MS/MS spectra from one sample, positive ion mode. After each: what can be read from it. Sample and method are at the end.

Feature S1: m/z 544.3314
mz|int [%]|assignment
126.020|37|
131.085|20|C10H11+
145.102|33|
159.115|25|C12H15+
199.146|44|C15H19+
208.062|20|C7H14NO4S+
211.150|19|C13H23S+
213.166|49|C13H25S+
227.177|46|C17H23+
228.183|20|
236.092|37|C9H18NO4S+
241.193|32|C18H25+
253.195|63|C19H25+
255.177|22|C15H27OS+
255.211|20|C16H31S+
281.224|19|C21H29+
365.223|18|
365.280|70|C26H37O+
366.284|32|
488.284|40|
490.296|100|C28H44NO4S+ (3 H2O lost)
491.302|31|C25H47O7S+ (C3H3N lost)
Annotation: Tentative composition C28H50NO7S+. Likely class: Steroids and steroid derivatives. Observed at 4.8 min.
Ranked candidates for C28H49NO7S [M+H]+: CCC1C(O)C2C3CCC(C(C)CCC(=O)NCCS(=O)(=O)O)C3(C)CC(O)C2C2(C)CCC(O)CC12: 21%; CC(CC(C)C1CCC2C3C(O)C(C)C4CC(O)CCC4(C)C3CC(O)C12C)C(=O)NCCS(=O)(=O)O: 5%; CC(CCCCC(=O)NCCS(=O)(=O)O)C1CCC2C3C(O)CC4CC(O)CCC4(C)C3CC(O)C12C (in silico): 4%; not listed: 70%

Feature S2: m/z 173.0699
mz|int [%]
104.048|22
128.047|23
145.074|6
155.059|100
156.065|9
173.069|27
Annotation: Losses from the precursor: H2O to 155.059, CH3NO to 128.047. Ranked ion formulas (unconfirmed): C10H9N2O+ 0.96. The first would be C10H8N2O as [M+H]+. Under C10H9N2O+: fragment formulas: 155.059 C10H7N2+, 145.074 C9H9N2+. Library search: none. Observed at 2.9 min.

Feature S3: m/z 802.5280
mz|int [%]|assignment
146.957|9|
146.981|65|C2H5NaO4P+
158.965|8|
184.070|99|
200.951|22|
216.918|17|
226.946|17|
241.069|7|
270.977|39|
313.282|11|
487.225|7|
595.501|8|
598.478|9|
619.470|100|
620.469|42|
621.481|13|
665.509|8|
743.457|32|C41H69NaO8P+ (C3H9N lost)
744.424|16|
744.468|19|C41H70NaO8P+•
799.640|9|
802.529|33|precursor
Annotation: Tentative composition C44H78NNaO8P+. A better scan would help confirm this. Observed at 9.7 min.

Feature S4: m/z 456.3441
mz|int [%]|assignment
155.008|4|
184.069|5|
239.240|4|
257.246|3|
282.275|17|
283.284|4|
313.273|100|C19H37O3+
314.214|3|
314.273|32|
315.281|7|
456.344|38|precursor
Annotation: C27H47NNaO3+; most likely C27H47NO3 as [M+Na]+. No structure assigned. Likely class: Steroids and steroid derivatives. This ion alone may not settle the call. Observed at 5.8 min.

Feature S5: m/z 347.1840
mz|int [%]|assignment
131.084|12|C10H11+
145.098|16|
161.094|14|C11H13O+
163.113|15|
181.100|15|C14H13+
187.102|12|
189.089|14|C12H13O2+
195.117|20|
213.123|16|
223.149|12|
225.128|22|
237.163|13|C18H21+
241.157|19|C17H21O+
247.141|15|
255.170|15|
265.157|54|C19H21O+ (CH6O4 lost)
283.167|100|C19H23O2+ (CH2O2 + H2O lost)
284.174|16|C19H24O2+•
289.151|18|
301.182|12|
329.174|26|C20H25O4+ (H2O lost)
347.181|57|precursor
Annotation: C20H27O5+; most likely C20H26O5 as [M+H]+. No structure assigned. Observed at 4.3 min.

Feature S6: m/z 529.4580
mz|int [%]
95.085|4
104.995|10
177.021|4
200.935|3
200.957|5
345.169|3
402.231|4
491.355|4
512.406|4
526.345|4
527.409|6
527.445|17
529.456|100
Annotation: Tentative composition C33H62NaO3+. This ion alone may not settle the call. Observed at 9.0 min.

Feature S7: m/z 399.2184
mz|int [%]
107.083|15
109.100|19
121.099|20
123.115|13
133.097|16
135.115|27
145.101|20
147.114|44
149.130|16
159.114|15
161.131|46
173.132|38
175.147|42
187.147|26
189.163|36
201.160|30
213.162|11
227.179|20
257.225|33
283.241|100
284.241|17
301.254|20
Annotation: Fragments with one fitting formula: 173.132 C13H17+, 161.131 C12H17+, 145.101 C11H13+, 109.100 C8H13+. No formula scored well. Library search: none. Observed at 5.1 min.

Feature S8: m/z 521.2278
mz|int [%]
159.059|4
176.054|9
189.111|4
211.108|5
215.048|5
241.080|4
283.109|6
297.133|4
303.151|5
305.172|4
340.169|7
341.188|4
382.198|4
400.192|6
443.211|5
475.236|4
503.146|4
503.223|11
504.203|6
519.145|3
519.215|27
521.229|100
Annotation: No formula scored well. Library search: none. Observed at 3.4 min.

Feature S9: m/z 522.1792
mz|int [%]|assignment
128.051|19|C6H10NS+
143.059|18|C9H7N2+
160.038|7|C9H6NO2+
171.057|8|C7H11N2OS+
174.056|49|
175.062|5|
176.052|5|C10H10NS+
186.141|6|
189.067|32|
191.082|13|C10H11N2O2+
199.049|6|
199.149|5|
217.058|92|
218.066|20|C9H8N5O2+
303.123|6|
304.040|6|
304.107|100|
305.108|24|
306.105|7|
331.123|8|
459.308|5|
520.335|5|
Annotation: C26H28N5O5S+; most likely C26H27N5O5S as [M+H]+. No structure assigned. Observed at 4.4 min.

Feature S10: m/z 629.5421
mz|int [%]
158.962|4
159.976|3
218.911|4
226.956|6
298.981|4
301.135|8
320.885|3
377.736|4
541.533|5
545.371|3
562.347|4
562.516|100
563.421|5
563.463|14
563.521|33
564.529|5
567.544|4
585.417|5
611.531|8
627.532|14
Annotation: Ranked ion formulas (unconfirmed): C36H73N2O6+ 0.70. The first would be C36H72N2O6 as [M+H]+. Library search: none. Observed at 9.6 min.

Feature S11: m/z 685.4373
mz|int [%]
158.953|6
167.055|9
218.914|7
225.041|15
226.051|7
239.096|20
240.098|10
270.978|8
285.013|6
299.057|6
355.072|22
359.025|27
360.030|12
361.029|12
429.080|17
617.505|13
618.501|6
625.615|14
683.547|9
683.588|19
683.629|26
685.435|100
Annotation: Likely siloxane background ion. A better scan would help confirm this. Observed at 10.5 min.

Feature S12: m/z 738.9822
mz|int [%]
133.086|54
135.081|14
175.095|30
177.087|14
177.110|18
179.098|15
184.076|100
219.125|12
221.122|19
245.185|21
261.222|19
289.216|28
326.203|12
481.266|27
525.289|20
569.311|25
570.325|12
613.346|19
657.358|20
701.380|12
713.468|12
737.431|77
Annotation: Fragments with one fitting formula: 135.081 C9H11O+, 133.086 C6H13O3+. No formula scored well. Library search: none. Observed at 7.6 min.

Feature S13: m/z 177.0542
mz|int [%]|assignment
97.025|3|
108.011|3|
111.036|4|
121.027|22|C7H5O2+ (C3H4O lost)
122.033|5|
135.001|5|
149.022|100|C8H5O3+ (C2H4 lost)
150.029|13|
167.034|5|
Annotation: Composition C10H9O3+; not identified further. A better scan would help confirm this. Observed at 4.5 min.
Ranked candidates for C10H10O4 [M+H-H2O]+: Monoethyl phthalate, CCOC(=O)c1ccccc1C(=O)O: 32%; not listed: 68%

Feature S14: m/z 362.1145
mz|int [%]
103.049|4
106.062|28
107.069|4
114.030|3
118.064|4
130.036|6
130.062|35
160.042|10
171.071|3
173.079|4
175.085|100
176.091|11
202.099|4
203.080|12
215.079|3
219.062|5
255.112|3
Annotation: Ranked ion formulas (unconfirmed): C17H20N3O4S+ 0.09. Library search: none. Observed at 3.6 min.

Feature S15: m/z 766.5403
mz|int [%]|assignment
95.087|7|
105.067|10|
119.083|14|
120.962|14|
146.982|12|
158.962|8|
164.005|31|
171.116|8|C13H15+
184.073|67|
203.181|11|
226.948|37|
313.266|8|
339.289|38|C21H39O3+
340.287|13|
542.485|8|
621.467|8|
622.485|13|
623.499|16|
624.507|8|C37H71NO4P+
625.519|100|C41H69O4+
626.526|53|C37H73NO4P+
627.527|18|
Annotation: Tentative composition C43H77NO8P+. Likely class: Glycerophospholipids. Observed at 12.2 min.

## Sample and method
Source given for the study: animalia
Mass spectrometer: maXis
Preparation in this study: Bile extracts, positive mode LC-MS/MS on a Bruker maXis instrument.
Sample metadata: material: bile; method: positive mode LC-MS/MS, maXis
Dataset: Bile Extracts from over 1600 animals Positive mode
Tags: Bile Acids, Animals, Bile Salts
